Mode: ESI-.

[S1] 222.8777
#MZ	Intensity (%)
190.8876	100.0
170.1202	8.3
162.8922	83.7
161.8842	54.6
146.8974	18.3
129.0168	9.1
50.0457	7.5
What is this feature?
Reads as inorganic or metal-containing ion. RT 11.1 min. Energy setting: 21.5.

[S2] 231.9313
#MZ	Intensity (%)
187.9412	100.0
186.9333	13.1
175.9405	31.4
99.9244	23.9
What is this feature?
Reads as inorganic or metal-containing ion. RT 11.1 min. Energy setting: 21.5.

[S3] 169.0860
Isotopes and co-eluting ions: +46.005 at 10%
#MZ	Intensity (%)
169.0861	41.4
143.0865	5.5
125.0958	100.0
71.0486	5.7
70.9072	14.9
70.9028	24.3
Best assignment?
Neutral losses: CO2 to 125.0958. No confident formula. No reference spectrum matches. RT 11.1 min. Energy setting: 21.5.

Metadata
Source: Solanum lycopersicum
Instrument: Thermo Q Exactive Plus Orbitrap
Sample metadata: method: C30 reversed phase, negative mode; treatment: control (no waterlogging); extract: isopropanol/chloroform/methanol lipid extraction; strain: Moneymaker; material: roots
Project: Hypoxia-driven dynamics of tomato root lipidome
